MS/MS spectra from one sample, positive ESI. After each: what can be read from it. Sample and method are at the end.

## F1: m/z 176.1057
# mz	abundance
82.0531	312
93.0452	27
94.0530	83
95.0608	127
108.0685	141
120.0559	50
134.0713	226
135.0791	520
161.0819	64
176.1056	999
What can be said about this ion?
Low-mass fragments fit 134.0713 C7H8N3+, 120.0559 C6H6N3+. No formula scored well. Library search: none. Eluted at 3 s.

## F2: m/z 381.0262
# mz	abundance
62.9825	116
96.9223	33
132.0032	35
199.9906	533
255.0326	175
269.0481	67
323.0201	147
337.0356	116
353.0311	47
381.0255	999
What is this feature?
Tentative composition C14H10ClF4N2O4+. Eluted at 19 s.
Ranked candidates for C14H9ClF4N2O4 [M+H]+: flufenpyr, Cc1c(C(F)(F)F)cnn(-c2cc(OCC(=O)O)c(Cl)cc2F)c1=O 0.23; something else 0.77
Assigned peaks: 255.0326 C11H9ClFN2O2+; 323.0201 C12H8ClF4N2O2+ (C2H2O2 lost); 337.0356 C13H10ClF4N2O2+ (CO2 lost); 353.0311 C13H10ClF4N2O3+ (CO lost); 381.0255 C14H10ClF4N2O4+ (precursor)

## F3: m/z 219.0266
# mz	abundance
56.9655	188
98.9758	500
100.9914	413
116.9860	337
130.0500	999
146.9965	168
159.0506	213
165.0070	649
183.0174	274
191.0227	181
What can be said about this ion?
Probably not a sample metabolite as such: calcium adduct ion, CaC3H12N2O5Na+. Eluted at 21 s.

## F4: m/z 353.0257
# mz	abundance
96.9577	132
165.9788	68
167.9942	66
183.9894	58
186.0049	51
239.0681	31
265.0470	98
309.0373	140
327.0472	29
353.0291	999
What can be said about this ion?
Probably not a sample metabolite as such: calcium adduct ion, CaC10H14N2O8Na+. Eluted at 22 s.

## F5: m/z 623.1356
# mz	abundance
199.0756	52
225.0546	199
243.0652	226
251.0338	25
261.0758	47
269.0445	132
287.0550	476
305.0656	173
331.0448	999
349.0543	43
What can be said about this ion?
Ranked ion formulas (unconfirmed): C26H27N2O16+ (score 0.30, explains 93%); C38H23O9+ (score 0.10, explains 91%); C29H28NaO14+ (score 0.08, explains 95%). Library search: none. Eluted at 23 s.

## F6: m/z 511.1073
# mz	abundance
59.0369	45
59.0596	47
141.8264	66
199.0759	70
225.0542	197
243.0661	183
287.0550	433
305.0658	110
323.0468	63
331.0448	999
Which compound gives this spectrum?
Neutral losses: C6H12O6 to 331.0448. Ranked ion formulas (unconfirmed): C22H23O14+ (score 0.65, explains 83%); C16H24N4O13P+ (score 0.11, explains 88%). The first would be C22H22O14 as [M+H]+. Under C22H23O14+: fragment formulas: 331.0448 C16H11O8+, 323.0468 C7H15O14+, 305.0658 C15H13O7+, 287.0550 C15H11O6+, 243.0661 C14H11O4+, 225.0542 C14H9O3+, 199.0759 C13H11O2+. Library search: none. Eluted at 24 s.

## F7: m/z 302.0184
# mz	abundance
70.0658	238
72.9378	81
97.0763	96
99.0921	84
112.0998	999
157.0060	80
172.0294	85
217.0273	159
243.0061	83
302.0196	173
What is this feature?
Low-mass fragments fit 99.0921 C5H11N2+, 97.0763 C5H9N2+, 70.0658 C4H8N+. No formula scored well. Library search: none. Eluted at 25 s.

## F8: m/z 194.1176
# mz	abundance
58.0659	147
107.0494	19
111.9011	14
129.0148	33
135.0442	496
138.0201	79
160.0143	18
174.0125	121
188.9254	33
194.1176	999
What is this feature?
C11H16NO2+; most likely C11H16NO2 as [M]+. No structure assigned. Eluted at 27 s.
Ranked candidates for C11H16NO2 [M]+: (4-carboxyphenyl)methyl-trimethylazanium, C[N+](C)(C)Cc1ccc(C(=O)O)cc1 0.48; (3-carboxyphenyl)methyl-trimethylazanium, C[N+](C)(C)Cc1cccc(C(=O)O)c1 0.03; something else 0.49
Assigned peaks: 58.0659 C3H8N+; 135.0442 C8H7O2+ (C3H9N lost); 194.1176 C11H16NO2+ (precursor)

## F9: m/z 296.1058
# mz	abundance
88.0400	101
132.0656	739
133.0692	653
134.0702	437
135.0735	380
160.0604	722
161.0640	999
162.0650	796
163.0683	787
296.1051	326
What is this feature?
Low-mass fragments fit 132.0656 C5H10NO3+, 88.0400 C3H6NO2+. No formula scored well. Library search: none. Eluted at 27 s.

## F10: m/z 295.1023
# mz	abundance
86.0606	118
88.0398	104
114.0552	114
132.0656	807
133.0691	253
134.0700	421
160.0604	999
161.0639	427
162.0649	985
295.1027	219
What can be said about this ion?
Low-mass fragments fit 132.0656 C5H10NO3+, 114.0552 C5H8NO2+, 88.0398 C3H6NO2+, 86.0606 C4H8NO+. No formula scored well. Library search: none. Eluted at 27 s.

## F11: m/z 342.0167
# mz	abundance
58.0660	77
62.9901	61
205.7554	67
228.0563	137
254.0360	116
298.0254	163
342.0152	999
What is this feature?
Tentative composition C13H9N3NaO5S+. Another ion of the same compound would help confirm this. Eluted at 28 s.
Assigned peaks: 62.9901 CH3OS+; 254.0360 C11H9N3NaOS+ (C2O4 lost); 298.0254 C12H9N3NaO3S+ (CO2 lost); 342.0152 C13H9N3NaO5S+ (precursor)

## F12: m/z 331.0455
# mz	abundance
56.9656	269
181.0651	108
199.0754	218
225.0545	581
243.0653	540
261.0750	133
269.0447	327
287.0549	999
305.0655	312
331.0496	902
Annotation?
Probably not a sample metabolite as such: calcium adduct ion, CaC10H15N2O8+. This scan alone may not settle the call. Eluted at 30 s.

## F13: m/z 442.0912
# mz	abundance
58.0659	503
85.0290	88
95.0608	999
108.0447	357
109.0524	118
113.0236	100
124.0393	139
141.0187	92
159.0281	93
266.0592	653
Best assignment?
Neutral losses: C6H8O6 to 266.0592. Ranked ion formulas (unconfirmed): C17H20N3O9S+ (score 0.78, explains 100%). The first would be C17H19N3O9S as [M+H]+. Under C17H20N3O9S+: main product ions: 266.0592 C11H12N3O3S+, 159.0281 C6H7O5+, 141.0187 C6H5O4+, 124.0393 C6H6NO2+, 113.0236 C5H5O3+, 108.0447 C6H6NO+, 95.0608 C5H7N2+, 85.0290 C4H5O2+, 58.0659 C3H8N+. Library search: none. Eluted at 31 s.

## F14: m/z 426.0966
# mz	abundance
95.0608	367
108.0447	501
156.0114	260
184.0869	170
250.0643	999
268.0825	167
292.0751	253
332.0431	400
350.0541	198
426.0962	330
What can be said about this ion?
Likely O=C(O)C1OC(Nc2ccc(S(=O)(=O)Nc3ccccn3)cc2)C(O)C(O)C1O (C17H19N3O8S, [M+H]+). Eluted at 33 s.
Ranked candidates for C17H19N3O8S [M+H]+: O=C(O)C1OC(Nc2ccc(S(=O)(=O)Nc3ccccn3)cc2)C(O)C(O)C1O 0.77; something else 0.23
Assigned peaks: 95.0608 C5H7N2+; 108.0447 C6H6NO+; 156.0114 C6H6NO2S+; 184.0869 C11H10N3+; 250.0643 C11H12N3O2S+; 268.0825 C12H14NO6+; 292.0751 C13H14N3O3S+; 332.0431 C12H14NO8S+ (C5H6N2 lost); 426.0962 C17H20N3O8S+ (precursor)

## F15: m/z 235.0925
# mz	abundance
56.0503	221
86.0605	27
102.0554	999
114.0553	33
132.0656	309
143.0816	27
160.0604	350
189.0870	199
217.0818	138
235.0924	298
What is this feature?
Likely Ethylenediaminetriacetic acid, O=C(O)CNCCN(CC(=O)O)CC(=O)O (C8H14N2O6, [M+H]+). Eluted at 39 s.
Ranked candidates for C8H14N2O6 [M+H]+: Ethylenediaminetriacetic acid, O=C(O)CNCCN(CC(=O)O)CC(=O)O 0.71; something else 0.29
Assigned peaks: 56.0503 C3H6N+; 102.0554 C4H8NO2+; 132.0656 C5H10NO3+; 160.0604 C6H10NO4+ (C2H5NO2 lost); 189.0870 C7H13N2O4+ (CH2O2 lost); 217.0818 C8H13N2O5+ (H2O lost); 235.0924 C8H15N2O6+ (precursor)

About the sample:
Organism or sample type: Homo sapiens
Acquired on: Q Exactive
Clinical group: rheumatoid arthritis
Material: blood plasma
Extract: methanol-water (1:1)
Method: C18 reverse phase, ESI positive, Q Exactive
Treatment: anti-inflammatory diet
Time: visit T2
Dataset: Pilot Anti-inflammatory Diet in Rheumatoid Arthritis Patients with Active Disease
Keywords: rheumatoid arthritis, diet
MassIVE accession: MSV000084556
